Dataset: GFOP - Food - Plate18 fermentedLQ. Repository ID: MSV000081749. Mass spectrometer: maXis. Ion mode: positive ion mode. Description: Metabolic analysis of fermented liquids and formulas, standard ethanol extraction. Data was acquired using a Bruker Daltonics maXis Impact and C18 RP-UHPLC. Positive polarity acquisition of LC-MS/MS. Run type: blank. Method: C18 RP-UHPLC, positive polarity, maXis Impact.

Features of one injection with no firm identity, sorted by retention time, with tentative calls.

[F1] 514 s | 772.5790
146.9788(8%)|184.0739(100%) (C5H15NO4P+)|
185.0778(7%)|195.0034(51%)|
196.0798(5%)|504.3433(5%) (C26H51NO6P+)|
577.5218(16%)|599.4999(6%)|
600.5143(5%) (C35H71NO4P+)|603.5358(8%) (C39H71O4+)|
631.5842(5%)|723.4870(9%)|
760.5808(9%)|772.5833(6%) (precursor)
Call: Best ion formula, uncertain: C43H83NO8P+.

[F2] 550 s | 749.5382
137.1333(8%) (C10H17+)|148.9966(27%)|
184.0708(8%)|239.2420(7%)|
247.2415(6%) (C18H31+)|265.2527(14%) (C18H33O+)|
313.2695(7%)|339.2890(7%) (C21H39O3+)|
575.5081(7%)|577.5216(100%) (C37H69O4+)|
578.5240(52%)|579.5220(7%)|
603.5375(17%) (C39H71O4+)|605.5479(6%) (C39H73O4+)|
625.5204(8%) (C34H74O7P+)|746.4842(6%)|
747.4454(6%)|747.5142(6%)|
749.5283(6%) (precursor)
Call: Likely formula C40H77O10P ([M+H]+, ion C40H78O10P+). Likely class: Glycerophospholipids.

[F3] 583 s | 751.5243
148.9969(28%) (C2H7NaO4P+)|149.1315(5%) (C11H17+)|
184.0716(8%)|239.2350(7%)|
265.2569(6%)|313.2729(6%) (C19H37O3+)|
339.2820(9%)|577.5172(100%)|
578.5233(47%)|579.5286(8%)|
603.5323(6%)|604.5363(6%)|
606.5540(5%)|607.5461(5%)|
623.5029(5%)|625.5181(21%)|
626.5090(12%)|629.5477(5%) (C39H74NaO4+)|
748.5058(9%)|749.5102(8%)|
751.5207(30%) (precursor)
Call: Tentatively CCCCCCCCC=CCCCCCCCC(=O)OCC(COP(=O)(O)OCC)OC(=O)CCCCCCCC=CCCCCCCCC or a related isomer (C41H77O8P, [M+Na]+).
Ranked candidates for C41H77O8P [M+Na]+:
CCCCCCCCC=CCCCCCCCC(=O)OCC(COP(=O)(O)OCC)OC(=O)CCCCCCCC=CCCCCCCCC, p=61%
something else, p=39%

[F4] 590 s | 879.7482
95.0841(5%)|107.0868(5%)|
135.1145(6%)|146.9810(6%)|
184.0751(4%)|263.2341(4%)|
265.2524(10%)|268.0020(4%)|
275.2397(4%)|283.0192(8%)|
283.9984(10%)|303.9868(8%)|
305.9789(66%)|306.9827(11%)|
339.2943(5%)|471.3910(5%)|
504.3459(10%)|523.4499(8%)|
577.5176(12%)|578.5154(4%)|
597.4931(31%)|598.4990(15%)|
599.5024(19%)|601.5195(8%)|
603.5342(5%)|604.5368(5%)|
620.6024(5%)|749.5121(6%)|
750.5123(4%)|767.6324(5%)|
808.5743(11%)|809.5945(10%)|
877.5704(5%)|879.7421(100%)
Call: Best ion formula, uncertain: C57H99O6+.

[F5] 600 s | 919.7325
95.0850(1%) (C7H11+)|109.0975(1%)|
163.1526(1%)|261.2172(2%) (C16H30NaO+)|
262.2228(2%)|301.2164(1%) (C20H29O2+)|
319.2247(7%)|320.2290(1%)|
597.4877(1%)|599.5045(3%)|
600.5050(1%)|601.5079(2%) (C35H69O7+)|
602.5246(2%)|603.5538(2%)|
604.5472(1%)|615.4953(1%)|
623.5117(1%)|624.5142(2%) (C41H68O4+•)|
625.5118(1%)|637.4785(8%)|
638.4866(2%)|639.4980(4%)|
640.5031(2%)|751.5333(2%)|
782.5709(3%)|879.7510(3%)|
881.7485(2%)|915.7526(1%)|
916.7758(1%)|917.7247(11%)|
919.7360(100%) (precursor)
Call: Best ion formula, uncertain: C57H100NaO7+. Likely class: Glycerolipids. This scan alone may not settle the call.

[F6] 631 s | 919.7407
148.9992(2%)|261.2256(2%)|
265.2548(1%)|319.2226(7%) (C18H32NaO3+)|
337.2719(1%)|597.4926(1%)|
598.4899(2%) (C37H67NaO4+•)|599.4987(2%) (C37H68NaO4+)|
601.5136(4%) (C37H70NaO4+)|602.5234(3%)|
603.5288(2%) (C37H72NaO4+)|623.5076(2%) (C41H67O4+)|
624.5076(1%)|625.5248(1%)|
637.4770(7%) (C39H66NaO5+)|638.4887(2%)|
639.4933(5%) (C39H68NaO5+)|640.4993(2%)|
751.5273(3%)|782.5663(1%)|
879.7499(2%)|880.7353(2%)|
916.7598(2%)|917.7245(15%)|
917.9082(1%)|919.7364(100%) (precursor)
Call: Best ion formula, uncertain: C57H100NaO7+. Likely class: Glycerolipids.

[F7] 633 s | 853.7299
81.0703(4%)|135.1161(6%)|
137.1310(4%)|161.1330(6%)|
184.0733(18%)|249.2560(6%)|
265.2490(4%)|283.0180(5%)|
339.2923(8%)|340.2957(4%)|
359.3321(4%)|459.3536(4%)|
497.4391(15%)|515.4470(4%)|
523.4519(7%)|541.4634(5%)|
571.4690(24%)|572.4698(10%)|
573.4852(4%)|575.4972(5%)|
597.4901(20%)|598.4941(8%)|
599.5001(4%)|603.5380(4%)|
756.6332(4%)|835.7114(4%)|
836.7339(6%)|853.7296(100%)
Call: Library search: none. No formula scored well.

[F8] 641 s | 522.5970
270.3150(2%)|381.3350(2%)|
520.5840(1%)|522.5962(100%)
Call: The ion is C36H76N+.

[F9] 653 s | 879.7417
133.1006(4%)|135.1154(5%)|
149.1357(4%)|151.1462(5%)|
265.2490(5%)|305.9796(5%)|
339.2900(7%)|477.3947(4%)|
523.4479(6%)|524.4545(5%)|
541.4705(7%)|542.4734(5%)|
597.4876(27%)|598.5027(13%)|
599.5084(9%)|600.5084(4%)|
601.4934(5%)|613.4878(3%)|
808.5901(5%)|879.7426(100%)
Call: Likely formula C57H98O6 ([M+H]+, ion C57H99O6+).

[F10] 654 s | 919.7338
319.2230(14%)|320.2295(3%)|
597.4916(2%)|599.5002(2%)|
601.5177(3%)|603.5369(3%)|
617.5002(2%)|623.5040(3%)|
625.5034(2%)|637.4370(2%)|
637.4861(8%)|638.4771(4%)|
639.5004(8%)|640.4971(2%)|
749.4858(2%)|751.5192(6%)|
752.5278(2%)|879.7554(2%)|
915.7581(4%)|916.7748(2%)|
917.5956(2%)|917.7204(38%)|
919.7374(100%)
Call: Best ion formula, uncertain: C57H100NaO7+.
